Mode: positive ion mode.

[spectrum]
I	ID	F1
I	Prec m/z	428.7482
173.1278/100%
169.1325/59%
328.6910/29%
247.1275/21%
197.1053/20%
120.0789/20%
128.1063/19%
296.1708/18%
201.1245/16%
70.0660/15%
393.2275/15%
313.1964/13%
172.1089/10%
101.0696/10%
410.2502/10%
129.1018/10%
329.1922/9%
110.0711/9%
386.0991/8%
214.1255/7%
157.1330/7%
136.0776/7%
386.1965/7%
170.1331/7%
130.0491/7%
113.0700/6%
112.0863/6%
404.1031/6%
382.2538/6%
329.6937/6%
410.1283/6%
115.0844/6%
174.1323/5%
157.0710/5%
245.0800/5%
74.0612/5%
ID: By mass alone: 173.1278 C8H17N2O2+, 157.1330 C8H17N2O+, 130.0491 C5H8NO3+, 129.1018 C6H13N2O+, 128.1063 C7H14NO+. No confident formula. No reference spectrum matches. Observed at 4.3 min.

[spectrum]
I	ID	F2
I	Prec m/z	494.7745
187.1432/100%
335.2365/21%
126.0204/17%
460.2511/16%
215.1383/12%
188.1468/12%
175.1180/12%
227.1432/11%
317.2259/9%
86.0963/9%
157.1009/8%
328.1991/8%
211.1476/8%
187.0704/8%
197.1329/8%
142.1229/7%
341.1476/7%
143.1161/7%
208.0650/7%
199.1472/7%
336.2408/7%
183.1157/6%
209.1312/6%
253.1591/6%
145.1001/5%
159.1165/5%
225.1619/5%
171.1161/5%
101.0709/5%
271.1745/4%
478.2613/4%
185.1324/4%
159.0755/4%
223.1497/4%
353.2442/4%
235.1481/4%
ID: By mass alone: 159.1165 C12H15+, 157.1009 C12H13+, 145.1001 C11H13+, 86.0963 C5H12N+. No confident formula. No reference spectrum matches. Observed at 4.4 min.

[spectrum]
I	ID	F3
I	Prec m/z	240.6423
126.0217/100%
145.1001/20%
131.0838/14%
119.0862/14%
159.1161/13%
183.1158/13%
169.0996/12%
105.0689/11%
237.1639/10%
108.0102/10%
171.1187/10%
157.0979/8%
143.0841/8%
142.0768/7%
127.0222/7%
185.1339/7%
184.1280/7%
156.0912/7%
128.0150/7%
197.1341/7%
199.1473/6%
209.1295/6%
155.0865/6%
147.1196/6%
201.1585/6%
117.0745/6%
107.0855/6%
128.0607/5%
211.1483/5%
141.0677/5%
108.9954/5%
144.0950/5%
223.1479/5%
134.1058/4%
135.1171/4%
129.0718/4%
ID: No confident formula. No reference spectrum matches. Observed at 4.6 min.

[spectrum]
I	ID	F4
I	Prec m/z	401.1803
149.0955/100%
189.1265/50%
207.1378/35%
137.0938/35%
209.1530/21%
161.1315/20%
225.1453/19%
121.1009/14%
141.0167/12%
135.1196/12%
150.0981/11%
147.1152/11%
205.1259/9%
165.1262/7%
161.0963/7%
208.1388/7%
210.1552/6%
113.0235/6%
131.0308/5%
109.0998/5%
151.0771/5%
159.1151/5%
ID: Peaks explained: 189.1265 C13H17O+, 149.0955 C10H13O+. Best ion formula, uncertain: C19H29O9+. Observed at 3.5 min.

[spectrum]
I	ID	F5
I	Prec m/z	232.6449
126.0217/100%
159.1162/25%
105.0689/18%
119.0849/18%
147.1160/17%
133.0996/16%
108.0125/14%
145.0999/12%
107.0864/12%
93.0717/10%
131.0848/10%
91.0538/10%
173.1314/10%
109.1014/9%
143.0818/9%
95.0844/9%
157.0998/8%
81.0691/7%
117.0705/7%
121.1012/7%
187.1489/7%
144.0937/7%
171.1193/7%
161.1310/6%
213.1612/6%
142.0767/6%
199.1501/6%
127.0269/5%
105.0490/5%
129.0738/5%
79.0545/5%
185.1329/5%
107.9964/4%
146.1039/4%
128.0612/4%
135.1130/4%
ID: No confident formula. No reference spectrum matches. Observed at 4.9 min.

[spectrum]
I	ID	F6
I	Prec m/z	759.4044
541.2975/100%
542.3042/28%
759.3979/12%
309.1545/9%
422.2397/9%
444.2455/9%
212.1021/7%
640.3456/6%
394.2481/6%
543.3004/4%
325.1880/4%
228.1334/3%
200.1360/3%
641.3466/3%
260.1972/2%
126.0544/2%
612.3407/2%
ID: Best ion formula, uncertain: C39H56N6NaO8+. Another ion of the same compound would help confirm this. Observed at 4.3 min.

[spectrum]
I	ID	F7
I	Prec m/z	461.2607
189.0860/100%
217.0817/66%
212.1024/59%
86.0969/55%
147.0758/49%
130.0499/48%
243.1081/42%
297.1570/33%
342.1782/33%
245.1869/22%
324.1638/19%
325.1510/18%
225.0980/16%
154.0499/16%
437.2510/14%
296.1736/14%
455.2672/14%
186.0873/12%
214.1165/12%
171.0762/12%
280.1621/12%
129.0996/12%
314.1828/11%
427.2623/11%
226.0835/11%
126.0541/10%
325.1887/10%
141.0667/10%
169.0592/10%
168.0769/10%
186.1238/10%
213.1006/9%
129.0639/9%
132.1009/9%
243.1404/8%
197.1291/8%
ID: Peaks explained: 217.0817 C8H13N2O5+, 189.0860 C7H13N2O4+. Best ion formula, uncertain: C20H37N4O8+. Observed at 4.2 min.

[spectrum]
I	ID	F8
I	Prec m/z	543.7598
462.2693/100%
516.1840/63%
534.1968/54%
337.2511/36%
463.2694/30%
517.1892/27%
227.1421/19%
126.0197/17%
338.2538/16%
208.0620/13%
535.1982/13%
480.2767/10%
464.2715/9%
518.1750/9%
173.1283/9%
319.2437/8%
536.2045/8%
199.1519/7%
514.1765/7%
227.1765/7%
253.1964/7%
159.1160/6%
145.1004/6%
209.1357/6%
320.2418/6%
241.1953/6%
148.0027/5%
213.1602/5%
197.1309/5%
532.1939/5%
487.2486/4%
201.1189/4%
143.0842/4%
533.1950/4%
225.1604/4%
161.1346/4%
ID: By mass alone: 159.1160 C12H15+, 145.1004 C11H13+. No confident formula. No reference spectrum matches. Observed at 4.8 min.

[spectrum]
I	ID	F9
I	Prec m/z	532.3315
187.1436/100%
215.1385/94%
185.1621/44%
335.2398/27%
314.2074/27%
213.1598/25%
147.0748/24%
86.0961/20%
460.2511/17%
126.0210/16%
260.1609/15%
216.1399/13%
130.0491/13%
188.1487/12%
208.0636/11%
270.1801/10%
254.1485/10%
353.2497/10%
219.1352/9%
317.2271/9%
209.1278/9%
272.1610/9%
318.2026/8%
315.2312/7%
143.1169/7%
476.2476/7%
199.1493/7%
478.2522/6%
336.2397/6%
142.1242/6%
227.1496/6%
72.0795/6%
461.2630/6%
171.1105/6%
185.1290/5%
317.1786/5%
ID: By mass alone: 130.0491 C5H8NO3+, 86.0961 C5H12N+. Often a marker: 86.0961 (leucine or isoleucine immonium); isomers are possible. No confident formula. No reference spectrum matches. Observed at 4.1 min.

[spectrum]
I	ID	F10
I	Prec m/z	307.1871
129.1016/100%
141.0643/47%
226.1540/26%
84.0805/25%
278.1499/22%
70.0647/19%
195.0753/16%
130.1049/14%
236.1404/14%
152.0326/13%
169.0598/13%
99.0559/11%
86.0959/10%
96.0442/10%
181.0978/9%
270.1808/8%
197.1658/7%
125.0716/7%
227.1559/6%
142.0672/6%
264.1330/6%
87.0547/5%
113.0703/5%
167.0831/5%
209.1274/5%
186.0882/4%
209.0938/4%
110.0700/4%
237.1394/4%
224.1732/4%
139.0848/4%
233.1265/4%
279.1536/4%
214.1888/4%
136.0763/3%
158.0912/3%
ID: By mass alone: 129.1016 C6H13N2O+, 96.0442 C5H6NO+, 86.0959 C5H12N+, 84.0805 C5H10N+, 70.0647 C4H8N+. Often a marker: 84.0805 (lysine or pipecolate immonium), 70.0647 (proline immonium); isomers are possible. No confident formula. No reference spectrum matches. Observed at 4.2 min.

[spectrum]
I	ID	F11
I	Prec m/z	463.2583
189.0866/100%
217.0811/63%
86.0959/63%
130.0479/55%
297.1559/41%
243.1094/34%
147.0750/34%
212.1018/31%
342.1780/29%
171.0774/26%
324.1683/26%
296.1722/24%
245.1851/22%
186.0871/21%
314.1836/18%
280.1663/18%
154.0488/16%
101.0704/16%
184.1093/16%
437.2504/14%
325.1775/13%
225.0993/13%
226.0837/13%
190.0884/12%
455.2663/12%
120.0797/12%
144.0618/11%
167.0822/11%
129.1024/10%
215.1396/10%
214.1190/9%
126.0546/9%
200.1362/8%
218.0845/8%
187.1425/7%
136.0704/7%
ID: By mass alone: 147.0750 C5H11N2O3+, 129.1024 C6H13N2O+, 120.0797 C8H10N+, 101.0704 C4H9N2O+, 86.0959 C5H12N+. Often a marker: 86.0959 (leucine or isoleucine immonium); isomers are possible. No confident formula. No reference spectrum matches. Observed at 4.3 min.

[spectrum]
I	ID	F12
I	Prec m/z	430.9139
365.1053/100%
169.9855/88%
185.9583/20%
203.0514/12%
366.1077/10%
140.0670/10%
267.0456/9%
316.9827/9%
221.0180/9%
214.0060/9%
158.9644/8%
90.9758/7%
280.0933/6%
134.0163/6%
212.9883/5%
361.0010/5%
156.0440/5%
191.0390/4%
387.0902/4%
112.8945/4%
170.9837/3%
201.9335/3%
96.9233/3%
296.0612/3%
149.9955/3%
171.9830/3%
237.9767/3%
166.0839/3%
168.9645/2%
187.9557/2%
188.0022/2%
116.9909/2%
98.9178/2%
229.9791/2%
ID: Likely salt cluster ion: C6O6F9Na4+. This scan alone may not settle the call. Observed at 0.2 min.

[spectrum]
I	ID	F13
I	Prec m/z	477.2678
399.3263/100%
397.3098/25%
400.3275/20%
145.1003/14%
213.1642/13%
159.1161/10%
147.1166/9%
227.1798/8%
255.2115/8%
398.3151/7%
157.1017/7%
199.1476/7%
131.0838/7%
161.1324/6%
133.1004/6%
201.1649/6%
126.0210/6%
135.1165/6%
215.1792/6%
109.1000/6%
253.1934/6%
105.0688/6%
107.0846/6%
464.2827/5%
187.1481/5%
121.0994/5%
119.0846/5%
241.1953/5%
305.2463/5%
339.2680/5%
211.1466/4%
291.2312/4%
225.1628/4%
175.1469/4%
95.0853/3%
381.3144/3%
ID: Neutral losses: SO3 to 397.3098. By mass alone: 161.1324 C12H17+, 159.1161 C12H15+, 147.1166 C11H15+, 145.1003 C11H13+, 133.1004 C10H13+. No confident formula. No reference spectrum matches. Observed at 5.2 min.

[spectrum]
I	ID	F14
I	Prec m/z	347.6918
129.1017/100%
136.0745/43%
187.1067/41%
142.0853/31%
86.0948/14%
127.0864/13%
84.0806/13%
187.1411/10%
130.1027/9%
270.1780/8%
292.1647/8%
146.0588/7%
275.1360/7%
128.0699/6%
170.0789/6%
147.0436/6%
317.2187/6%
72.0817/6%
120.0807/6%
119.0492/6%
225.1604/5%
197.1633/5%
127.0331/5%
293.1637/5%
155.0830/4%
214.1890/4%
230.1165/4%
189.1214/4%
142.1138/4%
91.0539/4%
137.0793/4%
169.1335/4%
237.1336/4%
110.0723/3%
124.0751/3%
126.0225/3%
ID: By mass alone: 129.1017 C6H13N2O+, 128.0699 C6H10NO2+, 127.0864 C6H11N2O+, 120.0807 C8H10N+, 84.0806 C5H10N+. No confident formula. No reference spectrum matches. Observed at 4.3 min.

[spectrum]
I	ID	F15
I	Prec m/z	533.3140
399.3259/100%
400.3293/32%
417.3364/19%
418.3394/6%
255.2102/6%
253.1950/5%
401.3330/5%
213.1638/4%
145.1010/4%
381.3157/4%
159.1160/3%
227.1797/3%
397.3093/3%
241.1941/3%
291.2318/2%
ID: Peaks explained: 417.3364 C24H49O3S+, 399.3259 C24H47O2S+. Tentatively CC(CCCC(CO)CO)C1CCC2C3C(O)CC4CC(OS(=O)(=O)O)CCC4(C)C3CC(O)C12C or a related isomer (C27H48O8S, [M+H]+). Likely class: Steroids and steroid derivatives. Observed at 5.2 min.
Possible structures for C27H48O8S [M+H]+ (probability): 5b-Cyprinol sulfate, CC(CCCC(CO)COS(=O)(=O)O)C1CCC2C3C(O)CC4CC(O)CCC4(C)C3CC(O)C12C (25%); CC(CCCC(CO)CO)C1CCC2C3C(O)CC4CC(OS(=O)(=O)O)CCC4(C)C3CC(O)C12C (9%); CC(CO)C(CCC(C)C1CCC2C3C(O)CC4CC(O)CCC4(C)C3CC(O)C12C)OS(=O)(=O)O (in silico) (3%); not listed (63%)

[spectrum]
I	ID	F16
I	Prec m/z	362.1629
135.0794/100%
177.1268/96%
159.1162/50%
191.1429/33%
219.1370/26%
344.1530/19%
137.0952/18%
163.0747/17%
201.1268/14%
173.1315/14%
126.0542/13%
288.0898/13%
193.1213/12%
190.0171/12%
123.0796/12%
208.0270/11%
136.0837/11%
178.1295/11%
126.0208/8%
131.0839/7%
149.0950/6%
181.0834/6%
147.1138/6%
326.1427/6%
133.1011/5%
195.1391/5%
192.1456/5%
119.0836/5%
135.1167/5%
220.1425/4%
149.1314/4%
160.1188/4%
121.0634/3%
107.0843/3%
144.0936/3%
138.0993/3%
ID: Fragments: 191.1429 C13H19O+, 177.1268 C12H17O+, 159.1162 C12H15+, 135.0794 C9H11O+. Best ion formula, uncertain: C16H28NO6S+. Observed at 4.2 min.

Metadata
Source given for the study: food metagenome
Acquired on: maXis
Study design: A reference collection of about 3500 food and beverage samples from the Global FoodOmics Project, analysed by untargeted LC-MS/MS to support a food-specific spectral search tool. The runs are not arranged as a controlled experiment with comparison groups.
Material: food and beverage
Extract: ethanol
Method: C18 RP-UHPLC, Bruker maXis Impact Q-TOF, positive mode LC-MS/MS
Study: Global Foodomics dataset 3500
Keywords: food
